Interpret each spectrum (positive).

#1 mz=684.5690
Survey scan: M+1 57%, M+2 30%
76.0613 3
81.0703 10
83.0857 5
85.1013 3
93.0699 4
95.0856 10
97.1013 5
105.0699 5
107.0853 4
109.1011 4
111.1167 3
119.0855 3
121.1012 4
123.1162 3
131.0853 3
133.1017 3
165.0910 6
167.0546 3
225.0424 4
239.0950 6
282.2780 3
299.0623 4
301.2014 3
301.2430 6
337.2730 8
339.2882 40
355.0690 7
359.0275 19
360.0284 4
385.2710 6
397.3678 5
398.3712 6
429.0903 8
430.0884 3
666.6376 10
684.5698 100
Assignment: Best ion formula, uncertain: C42H79KNO3+. Another ion of the same compound would help confirm this. RT 12.3 min. Collision energy 25.

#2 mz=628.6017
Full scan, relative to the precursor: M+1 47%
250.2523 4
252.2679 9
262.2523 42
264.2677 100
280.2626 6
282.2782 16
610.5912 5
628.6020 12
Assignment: Composition C42H78NO2+; not identified further. RT 12.4 min. Collision energy 25.

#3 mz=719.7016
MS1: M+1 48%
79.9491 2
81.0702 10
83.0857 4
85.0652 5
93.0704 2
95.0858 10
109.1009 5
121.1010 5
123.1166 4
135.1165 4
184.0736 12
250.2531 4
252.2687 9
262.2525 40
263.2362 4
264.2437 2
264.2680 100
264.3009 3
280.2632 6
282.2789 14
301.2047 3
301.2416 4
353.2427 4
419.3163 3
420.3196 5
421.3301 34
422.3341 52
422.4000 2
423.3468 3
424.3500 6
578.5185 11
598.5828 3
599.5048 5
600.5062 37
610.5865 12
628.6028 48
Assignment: Low-mass fragments fit 121.1010 C9H13+, 95.0858 C7H11+, 85.0652 C5H9O+, 81.0702 C6H9+. Formula: undetermined. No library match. RT 12.4 min. Collision energy 25.

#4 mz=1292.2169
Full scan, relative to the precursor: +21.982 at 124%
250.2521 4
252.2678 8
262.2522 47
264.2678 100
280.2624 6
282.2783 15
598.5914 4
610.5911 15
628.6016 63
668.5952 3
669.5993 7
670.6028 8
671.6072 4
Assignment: Composition C84H159N2O6+; not identified further. Another ion of the same compound would help confirm this. RT 12.4 min. Collision energy 25.

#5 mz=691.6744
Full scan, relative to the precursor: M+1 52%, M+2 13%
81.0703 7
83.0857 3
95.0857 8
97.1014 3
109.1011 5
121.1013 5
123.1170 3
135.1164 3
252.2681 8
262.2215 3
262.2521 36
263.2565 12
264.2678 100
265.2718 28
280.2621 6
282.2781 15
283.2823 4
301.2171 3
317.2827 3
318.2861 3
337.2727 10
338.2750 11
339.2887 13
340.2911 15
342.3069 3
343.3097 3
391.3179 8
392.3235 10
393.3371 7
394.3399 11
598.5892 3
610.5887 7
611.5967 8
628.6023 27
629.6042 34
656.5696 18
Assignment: Low-mass fragments fit 109.1011 C8H13+, 95.0857 C7H11+, 81.0703 C6H9+. Formula: undetermined. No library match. RT 12.4 min. Collision energy 25.

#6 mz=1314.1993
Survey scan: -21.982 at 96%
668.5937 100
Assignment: Composition C84H158N2NaO6+; not identified further. Another ion of the same compound would help confirm this. Much of the strong signal is not assigned to this ion. RT 12.3 min. Collision energy 25.

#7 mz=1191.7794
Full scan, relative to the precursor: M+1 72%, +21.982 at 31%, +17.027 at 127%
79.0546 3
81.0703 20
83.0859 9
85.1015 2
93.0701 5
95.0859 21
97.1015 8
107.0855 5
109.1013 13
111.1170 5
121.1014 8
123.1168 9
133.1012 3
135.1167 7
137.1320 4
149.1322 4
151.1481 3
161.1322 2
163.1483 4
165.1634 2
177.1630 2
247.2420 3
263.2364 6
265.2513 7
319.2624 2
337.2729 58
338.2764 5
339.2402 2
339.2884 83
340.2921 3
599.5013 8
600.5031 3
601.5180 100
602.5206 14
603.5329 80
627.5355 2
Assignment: Composition C63H117O16P2+; not identified further. Likely class: Glycerophospholipids. Estimated probability 0.92. RT 12.4 min. Collision energy 25.
Annotated peaks: 81.0703: C6H9+; 83.0859: C6H11+; 93.0701: C7H9+; 95.0859: C7H11+; 97.1015: C7H13+; 107.0855: C8H11+; 109.1013: C8H13+; 111.1170: C8H15+; 121.1014: C9H13+; 123.1168: C9H15+; 135.1167: C10H15+; 137.1320: C10H17+; 149.1322: C11H17+; 163.1483: C12H19+; 263.2364: C18H31O+; 337.2729: C21H37O3+; 339.2884: C21H39O3+

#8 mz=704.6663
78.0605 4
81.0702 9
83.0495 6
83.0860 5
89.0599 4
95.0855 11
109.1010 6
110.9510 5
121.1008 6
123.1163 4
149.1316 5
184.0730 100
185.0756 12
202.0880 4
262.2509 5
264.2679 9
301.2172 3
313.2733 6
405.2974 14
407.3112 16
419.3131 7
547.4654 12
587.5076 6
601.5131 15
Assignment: Low-mass fragments fit 121.1008 C9H13+, 109.1010 C8H13+, 95.0855 C7H11+, 83.0495 C5H7O+, 81.0702 C6H9+. Formula: undetermined. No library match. RT 12.3 min. Collision energy 25.

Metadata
MS platform: Thermo Q Exactive Plus Orbitrap
Run type: pooled QC
Method: positive mode, reversed phase C18
Sample: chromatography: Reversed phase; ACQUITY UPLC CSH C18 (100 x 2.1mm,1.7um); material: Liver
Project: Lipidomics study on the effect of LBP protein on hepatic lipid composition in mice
